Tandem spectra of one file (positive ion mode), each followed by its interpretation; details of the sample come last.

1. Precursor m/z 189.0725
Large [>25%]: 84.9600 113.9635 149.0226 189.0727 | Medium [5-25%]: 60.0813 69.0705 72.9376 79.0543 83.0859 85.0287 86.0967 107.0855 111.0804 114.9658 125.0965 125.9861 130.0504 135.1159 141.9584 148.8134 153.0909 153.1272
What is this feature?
Low-mass fragments fit 79.0543 C6H7+. No formula scored well. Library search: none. Retention time: 112 s.

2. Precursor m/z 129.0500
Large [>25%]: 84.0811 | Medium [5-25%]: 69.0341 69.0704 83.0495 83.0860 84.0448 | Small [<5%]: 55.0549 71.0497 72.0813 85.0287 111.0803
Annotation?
Low-mass fragments fit 69.0704 C5H9+. No formula scored well. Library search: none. Retention time: 113 s.

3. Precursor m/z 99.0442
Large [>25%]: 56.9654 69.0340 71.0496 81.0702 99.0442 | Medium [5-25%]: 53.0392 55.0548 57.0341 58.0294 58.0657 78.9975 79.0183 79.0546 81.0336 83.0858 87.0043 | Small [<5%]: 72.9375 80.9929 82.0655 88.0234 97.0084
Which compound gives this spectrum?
Ion formula probably C5H7O2+. Estimated probability 0.62. Retention time: 113 s.
Fragment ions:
- 53.0392 C4H5+
- 55.0548 C4H7+
- 57.0341 C3H5O+
- 69.0340 C4H5O+
- 71.0496 C4H7O+
- 81.0336 C5H5O+
- 99.0442 precursor

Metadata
Listed for the study as a whole: Bacteria, Fungi
Acquired on: Q Exactive Plus
Study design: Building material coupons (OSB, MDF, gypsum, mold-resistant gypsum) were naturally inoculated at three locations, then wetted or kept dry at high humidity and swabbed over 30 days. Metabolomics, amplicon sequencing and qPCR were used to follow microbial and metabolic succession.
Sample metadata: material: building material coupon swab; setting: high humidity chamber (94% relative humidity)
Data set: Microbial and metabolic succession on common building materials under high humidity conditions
